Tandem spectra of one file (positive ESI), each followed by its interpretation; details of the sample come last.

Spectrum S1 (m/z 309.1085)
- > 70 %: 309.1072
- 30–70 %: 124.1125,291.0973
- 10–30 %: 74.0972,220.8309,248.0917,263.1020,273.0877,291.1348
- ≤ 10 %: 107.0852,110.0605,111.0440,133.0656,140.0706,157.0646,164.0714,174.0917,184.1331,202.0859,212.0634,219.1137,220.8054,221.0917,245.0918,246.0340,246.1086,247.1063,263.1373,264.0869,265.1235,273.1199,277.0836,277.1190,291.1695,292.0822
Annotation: Precursor loses NH3 to 292.0822, CH4O to 277.0836, 2 H2O to 273.0877, CH3NO to 264.0869. Small ions: 140.0706 C7H10NO2+, 124.1125 C8H14N+, 111.0440 C6H7O2+, 110.0605 C6H8NO+, 74.0972 C4H12N+. No formula scored well. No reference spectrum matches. Retention 1.1 min.

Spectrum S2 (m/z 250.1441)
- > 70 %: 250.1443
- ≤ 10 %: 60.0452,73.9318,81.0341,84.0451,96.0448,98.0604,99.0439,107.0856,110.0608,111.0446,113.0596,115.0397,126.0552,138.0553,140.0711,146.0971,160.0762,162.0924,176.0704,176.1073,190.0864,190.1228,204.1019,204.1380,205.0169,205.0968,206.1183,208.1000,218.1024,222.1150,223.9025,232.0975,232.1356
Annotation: The ion is C14H20NO3+. (p = 0.95). Retention 1.1 min.
Annotated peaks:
  m/z 60.0452 C2H6NO+
  m/z 81.0341 C5H5O+
  m/z 84.0451 C4H6NO+
  m/z 96.0448 C5H6NO+
  m/z 98.0604 C5H8NO+
  m/z 99.0439 C5H7O2+
  m/z 107.0856 C8H11+
  m/z 110.0608 C6H8NO+
  m/z 111.0446 C6H7O2+
  m/z 113.0596 C6H9O2+
  m/z 115.0397 C5H7O3+
  m/z 126.0552 C6H8NO2+
  m/z 138.0553 C7H8NO2+
  m/z 140.0711 C7H10NO2+
  m/z 146.0971 C10H12N+
  m/z 160.0762 C10H10NO+ loss of C4H10O2
  m/z 162.0924 C10H12NO+ loss of C4H8O2
  m/z 176.0704 C10H10NO2+ loss of C4H10O
  m/z 176.1073 C11H14NO+ loss of C3H6O2
  m/z 190.0864 C11H12NO2+ loss of C3H8O
  m/z 190.1228 C12H16NO+ loss of C2H4O2
  m/z 204.1019 C12H14NO2+ loss of C2H6O
  m/z 204.1380 C13H18NO+ loss of CH2O2
  m/z 206.1183 C12H16NO2+ loss of C2H4O
  m/z 250.1443 C14H20NO3+ (precursor)

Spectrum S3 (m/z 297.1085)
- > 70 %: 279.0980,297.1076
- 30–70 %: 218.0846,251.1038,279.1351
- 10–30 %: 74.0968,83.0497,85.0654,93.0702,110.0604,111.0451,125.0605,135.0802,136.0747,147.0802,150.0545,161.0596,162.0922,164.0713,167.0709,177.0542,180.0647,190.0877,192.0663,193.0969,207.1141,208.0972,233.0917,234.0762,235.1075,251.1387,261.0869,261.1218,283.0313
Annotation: Ion C13H17N2O6+, likely [M+H]+ of C13H16N2O6; structure open. (p = 0.76). Retention 1.1 min.
Ranked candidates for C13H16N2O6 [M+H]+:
  O=C(O)CCCN=CC=C1C=C(C(=O)O)NC(C(=O)O)C1 (0.13)
  O=C(O)CCC(N=CC=C1C=C(C(=O)O)NCC1)C(=O)O (0.04)
  Cc1ncc(CO)c(C=NC(CCC(=O)O)C(=O)O)c1O (0.04)
  something else (0.79)
Annotated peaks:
  m/z 74.0968 C4H12N+
  m/z 83.0497 C5H7O+
  m/z 85.0654 C5H9O+
  m/z 93.0702 C7H9+
  m/z 110.0604 C6H8NO+
  m/z 111.0451 C6H7O2+
  m/z 125.0605 C7H9O2+
  m/z 135.0802 C9H11O+
  m/z 147.0802 C10H11O+
  m/z 150.0545 C8H8NO2+
  m/z 161.0596 C10H9O2+
  m/z 162.0922 C10H12NO+
  m/z 164.0713 C9H10NO2+
  m/z 167.0709 C9H11O3+
  m/z 177.0542 C10H9O3+
  m/z 190.0877 C11H12NO2+
  m/z 192.0663 C10H10NO3+
  m/z 193.0969 C10H13N2O2+
  m/z 207.1141 C11H15N2O2+ loss of C2H2O4
  m/z 208.0972 C11H14NO3+ loss of C2H3NO3
  m/z 234.0762 C12H12NO4+ loss of CH5NO2
  m/z 235.1075 C12H15N2O3+ loss of CH2O3
  m/z 251.1038 C12H15N2O4+ loss of CH2O2
  m/z 261.0869 C13H13N2O4+ loss of 2 H2O
  m/z 279.0980 C13H15N2O5+ loss of H2O
  m/z 297.1076 C13H17N2O6+ (precursor)

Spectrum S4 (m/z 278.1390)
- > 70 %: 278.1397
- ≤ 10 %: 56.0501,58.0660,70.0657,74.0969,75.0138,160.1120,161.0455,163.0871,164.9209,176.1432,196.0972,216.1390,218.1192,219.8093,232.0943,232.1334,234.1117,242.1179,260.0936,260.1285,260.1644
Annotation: Ion C15H20NO4+, likely [M+H]+ of C15H19NO4; structure open. (p = 0.72). Retention 1.1 min.
Ranked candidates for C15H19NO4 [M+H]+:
  CN1CCC2(C)CC1C(O)(O)c1ccc(C(=O)O)cc12 (0.09)
  3'-Deaminofusarochromanone, CC1(C)CC(=O)c2c(ccc(C(=O)CCCO)c2N)O1 (0.03)
  something else (0.88)
Annotated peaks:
  m/z 56.0501 C3H6N+
  m/z 58.0660 C3H8N+
  m/z 70.0657 C4H8N+
  m/z 74.0969 C4H12N+
  m/z 160.1120 C11H14N+
  m/z 176.1432 C12H18N+
  m/z 196.0972 C10H14NO3+ loss of C5H6O
  m/z 216.1390 C14H18NO+ loss of CH2O3
  m/z 218.1192 C13H16NO2+ loss of C2H4O2
  m/z 232.1334 C14H18NO2+ loss of CH2O2
  m/z 242.1179 C15H16NO2+ loss of 2 H2O
  m/z 260.1285 C15H18NO3+ loss of H2O
  m/z 278.1397 C15H20NO4+ (precursor)

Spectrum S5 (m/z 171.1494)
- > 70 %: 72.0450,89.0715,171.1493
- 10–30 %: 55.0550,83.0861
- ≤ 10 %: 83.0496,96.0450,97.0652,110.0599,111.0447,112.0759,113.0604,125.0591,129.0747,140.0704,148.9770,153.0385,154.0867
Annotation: Ion C9H19N2O+, likely [M+H]+ of C9H18N2O; structure open. (p = 0.89). Retention 1.1 min.
Ranked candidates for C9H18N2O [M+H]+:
  3-Cyclohexyl-1,1-dimethylurea, CN(C)C(=O)NC1CCCCC1 (0.14)
  something else (0.86)
Annotated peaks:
  m/z 55.0550 C4H7+
  m/z 72.0450 C3H6NO+ loss of C6H13N
  m/z 83.0861 C6H11+ loss of C3H8N2O
  m/z 89.0715 C3H9N2O+ loss of C6H10
  m/z 171.1493 C9H19N2O+ (precursor)

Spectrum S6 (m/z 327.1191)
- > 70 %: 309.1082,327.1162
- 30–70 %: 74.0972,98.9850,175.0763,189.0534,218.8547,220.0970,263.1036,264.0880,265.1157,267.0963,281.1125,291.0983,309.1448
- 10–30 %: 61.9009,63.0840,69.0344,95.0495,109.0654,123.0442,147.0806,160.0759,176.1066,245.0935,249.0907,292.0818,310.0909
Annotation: Ion formula probably C14H19N2O7+. Likely class: Carboxylic acids and derivatives. (p = 0.69). Retention 1.1 min.
Ranked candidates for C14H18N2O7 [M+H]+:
  Humilixanthin, O=C(O)C1=CC(=CC=NC(CCCO)C(=O)O)CC(C(=O)O)N1 (0.20)
  something else (0.80)
Annotated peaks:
  m/z 69.0344 C4H5O+
  m/z 74.0972 C4H12N+
  m/z 95.0495 C6H7O+
  m/z 109.0654 C7H9O+
  m/z 123.0442 C7H7O2+
  m/z 147.0806 C10H11O+
  m/z 160.0759 C10H10NO+
  m/z 175.0763 C11H11O2+
  m/z 176.1066 C11H14NO+
  m/z 220.0970 C12H14NO3+
  m/z 245.0935 C13H13N2O3+ loss of CH6O4
  m/z 263.1036 C13H15N2O4+ loss of CH2O2 + H2O
  m/z 264.0880 C13H14NO5+ loss of CH5NO2
  m/z 291.0983 C14H15N2O5+ loss of 2 H2O
  m/z 292.0818 C14H14NO6+ loss of H2O + NH3
  m/z 309.1082 C14H17N2O6+ loss of H2O
  m/z 327.1162 C14H19N2O7+ (precursor)

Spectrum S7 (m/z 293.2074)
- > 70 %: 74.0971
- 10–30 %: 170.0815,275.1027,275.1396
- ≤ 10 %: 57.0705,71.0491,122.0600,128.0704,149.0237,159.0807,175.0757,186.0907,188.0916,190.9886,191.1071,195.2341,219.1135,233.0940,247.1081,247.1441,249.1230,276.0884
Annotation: Small ions: 74.0971 C4H12N+, 57.0705 C4H9+. Candidate ion formulas, none certain: C13H29N2O5+ 0.17. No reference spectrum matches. Retention 1.2 min.

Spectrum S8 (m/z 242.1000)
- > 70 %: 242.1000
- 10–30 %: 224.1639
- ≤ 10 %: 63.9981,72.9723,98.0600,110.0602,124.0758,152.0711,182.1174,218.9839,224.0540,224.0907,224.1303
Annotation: The ion is C9H17NNaO5+. This ion alone may not settle the call. Retention 1.2 min.

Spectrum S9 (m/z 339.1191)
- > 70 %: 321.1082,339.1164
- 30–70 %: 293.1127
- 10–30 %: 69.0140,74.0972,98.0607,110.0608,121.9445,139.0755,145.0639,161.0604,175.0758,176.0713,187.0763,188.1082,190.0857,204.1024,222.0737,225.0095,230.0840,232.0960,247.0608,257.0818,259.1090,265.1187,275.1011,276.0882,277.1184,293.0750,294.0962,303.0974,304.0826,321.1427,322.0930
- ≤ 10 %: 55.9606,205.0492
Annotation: Precursor loses NH3 to 322.0930, H2O + NH3 to 304.0826, C2H2O3 to 265.1187. Small ions: 110.0608 C6H8NO+, 98.0607 C5H8NO+, 74.0972 C4H12N+. No formula scored well. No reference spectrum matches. Retention 1.2 min.

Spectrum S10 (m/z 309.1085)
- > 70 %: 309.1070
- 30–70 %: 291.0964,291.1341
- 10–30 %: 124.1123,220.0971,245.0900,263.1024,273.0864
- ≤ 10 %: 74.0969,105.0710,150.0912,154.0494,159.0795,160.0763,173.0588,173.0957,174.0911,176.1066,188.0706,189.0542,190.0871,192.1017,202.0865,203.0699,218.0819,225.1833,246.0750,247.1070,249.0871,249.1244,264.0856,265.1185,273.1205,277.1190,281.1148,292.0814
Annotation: Precursor loses CO2 to 265.1185, C2H4O2 to 249.0871. Small ions: 124.1123 C8H14N+, 74.0969 C4H12N+. No formula scored well. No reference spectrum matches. Retention 1.2 min.

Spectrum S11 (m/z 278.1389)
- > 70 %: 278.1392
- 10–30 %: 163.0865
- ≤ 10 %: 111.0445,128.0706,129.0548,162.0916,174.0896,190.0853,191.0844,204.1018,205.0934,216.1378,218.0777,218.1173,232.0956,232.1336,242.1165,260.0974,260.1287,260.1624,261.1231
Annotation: The ion is C15H20NO4+. A better scan would help confirm this. Retention 1.2 min.

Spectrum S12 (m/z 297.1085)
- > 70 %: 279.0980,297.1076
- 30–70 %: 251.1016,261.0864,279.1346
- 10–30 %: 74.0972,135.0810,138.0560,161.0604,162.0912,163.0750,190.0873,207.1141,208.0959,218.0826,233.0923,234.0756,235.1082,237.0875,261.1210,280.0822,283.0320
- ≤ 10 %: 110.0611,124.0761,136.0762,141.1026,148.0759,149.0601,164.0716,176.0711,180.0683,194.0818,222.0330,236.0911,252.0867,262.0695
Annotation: Ion C13H17N2O6+, likely [M+H]+ of C13H16N2O6; structure open. (p = 0.76). Retention 1.2 min.
Ranked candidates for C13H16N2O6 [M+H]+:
  O=C(O)CCCN=CC=C1C=C(C(=O)O)NC(C(=O)O)C1 (0.13)
  O=C(O)CCC(N=CC=C1C=C(C(=O)O)NCC1)C(=O)O (0.04)
  Cc1ncc(CO)c(C=NC(CCC(=O)O)C(=O)O)c1O (0.04)
  something else (0.79)
Annotated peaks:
  m/z 74.0972 C4H12N+
  m/z 110.0611 C6H8NO+
  m/z 124.0761 C7H10NO+
  m/z 135.0810 C9H11O+
  m/z 136.0762 C8H10NO+
  m/z 138.0560 C7H8NO2+
  m/z 141.1026 C7H13N2O+
  m/z 148.0759 C9H10NO+
  m/z 149.0601 C9H9O2+
  m/z 161.0604 C10H9O2+
  m/z 162.0912 C10H12NO+
  m/z 163.0750 C10H11O2+
  m/z 164.0716 C9H10NO2+
  m/z 176.0711 C10H10NO2+
  m/z 190.0873 C11H12NO2+
  m/z 194.0818 C10H12NO3+
  m/z 207.1141 C11H15N2O2+ loss of C2H2O4
  m/z 218.0826 C12H12NO3+ loss of CH5NO3
  m/z 233.0923 C12H13N2O3+ loss of CH2O2 + H2O
  m/z 235.1082 C12H15N2O3+ loss of CH2O3
  m/z 237.0875 C11H13N2O4+ loss of C2H4O2
  m/z 252.0867 C12H14NO5+ loss of CH3NO
  m/z 279.0980 C13H15N2O5+ loss of H2O
  m/z 280.0822 C13H14NO6+ loss of NH3
  m/z 297.1076 C13H17N2O6+ (precursor)

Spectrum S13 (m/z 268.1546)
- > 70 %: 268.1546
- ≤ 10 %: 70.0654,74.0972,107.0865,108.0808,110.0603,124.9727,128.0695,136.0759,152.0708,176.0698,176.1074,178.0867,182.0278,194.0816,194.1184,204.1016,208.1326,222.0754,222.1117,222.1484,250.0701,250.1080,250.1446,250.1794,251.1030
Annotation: Ion C14H22NO4+, likely [M+H]+ of C14H21NO4; structure open. Retention 1.2 min.

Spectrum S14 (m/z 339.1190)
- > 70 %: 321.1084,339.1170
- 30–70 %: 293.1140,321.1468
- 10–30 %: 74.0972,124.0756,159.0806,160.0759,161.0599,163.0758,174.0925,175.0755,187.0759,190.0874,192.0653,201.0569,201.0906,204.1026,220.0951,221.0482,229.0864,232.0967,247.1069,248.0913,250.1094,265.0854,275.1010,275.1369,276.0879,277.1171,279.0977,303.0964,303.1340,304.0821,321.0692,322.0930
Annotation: Precursor loses NH3 to 322.0930, H2O to 321.1084, CH2O2 to 293.1140, C2H4O2 to 279.0977. Small ions: 159.0806 C11H11O+, 74.0972 C4H12N+. No formula scored well. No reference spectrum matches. Retention 1.3 min.

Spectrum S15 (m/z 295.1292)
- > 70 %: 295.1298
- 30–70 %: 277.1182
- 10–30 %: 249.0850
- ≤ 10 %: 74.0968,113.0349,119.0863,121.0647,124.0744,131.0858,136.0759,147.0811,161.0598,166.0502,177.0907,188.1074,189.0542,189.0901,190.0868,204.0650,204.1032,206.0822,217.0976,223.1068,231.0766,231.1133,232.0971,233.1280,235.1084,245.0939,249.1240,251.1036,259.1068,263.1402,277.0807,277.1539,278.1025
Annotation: Ion C14H19N2O5+, likely [M+H]+ of C14H18N2O5; structure open. (p = 0.72). Retention 1.3 min.
Ranked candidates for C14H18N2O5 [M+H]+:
  NC(=O)CCC(NC(Cc1ccccc1)C(=O)O)C(=O)O (0.20)
  Aspartame, COC(=O)C(Cc1ccccc1)NC(=O)C(N)CC(=O)O (0.03)
  something else (0.77)
Annotated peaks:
  m/z 74.0968 C4H12N+
  m/z 113.0349 C4H5N2O2+
  m/z 119.0863 C9H11+
  m/z 121.0647 C8H9O+
  m/z 131.0858 C10H11+
  m/z 136.0759 C8H10NO+
  m/z 147.0811 C10H11O+
  m/z 161.0598 C10H9O2+
  m/z 166.0502 C8H8NO3+
  m/z 177.0907 C11H13O2+
  m/z 188.1074 C12H14NO+
  m/z 190.0868 C11H12NO2+
  m/z 204.1032 C12H14NO2+ loss of C2H5NO3
  m/z 206.0822 C11H12NO3+ loss of C3H7NO2
  m/z 217.0976 C12H13N2O2+ loss of C2H6O3
  m/z 231.0766 C12H11N2O3+ loss of C2H8O2
  m/z 231.1133 C13H15N2O2+ loss of CH2O2 + H2O
  m/z 232.0971 C13H14NO3+ loss of CH5NO2
  m/z 235.1084 C12H15N2O3+ loss of C2H4O2
  m/z 249.1240 C13H17N2O3+ loss of CH2O2
  m/z 251.1036 C12H15N2O4+ loss of C2H4O
  m/z 277.1182 C14H17N2O4+ loss of H2O
  m/z 278.1025 C14H16NO5+ loss of NH3
  m/z 295.1298 C14H19N2O5+ (precursor)

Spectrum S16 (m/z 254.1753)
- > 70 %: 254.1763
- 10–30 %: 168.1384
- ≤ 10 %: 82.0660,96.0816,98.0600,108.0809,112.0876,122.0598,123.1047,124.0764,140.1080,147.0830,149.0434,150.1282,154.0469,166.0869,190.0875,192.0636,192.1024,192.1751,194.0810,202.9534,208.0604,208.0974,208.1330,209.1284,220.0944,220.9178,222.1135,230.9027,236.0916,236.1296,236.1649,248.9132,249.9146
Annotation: Ion formula probably C14H24NO3+. This ion alone may not settle the call. Retention 1.3 min.

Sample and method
Source given for the study: environmental samples
Acquired on: Q Exactive HF
Study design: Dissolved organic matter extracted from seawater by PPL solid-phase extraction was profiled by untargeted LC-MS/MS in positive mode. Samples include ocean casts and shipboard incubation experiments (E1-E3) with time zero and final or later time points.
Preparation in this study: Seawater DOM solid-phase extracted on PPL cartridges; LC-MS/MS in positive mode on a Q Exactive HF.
Setting: incubation experiment E3
Method: LC-MS/MS positive mode, Q Exactive HF
Material: seawater dissolved organic matter
Extract: PPL solid-phase extraction
Data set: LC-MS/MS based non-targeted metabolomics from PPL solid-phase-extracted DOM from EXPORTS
Tags: DOM, LC-MS/MS
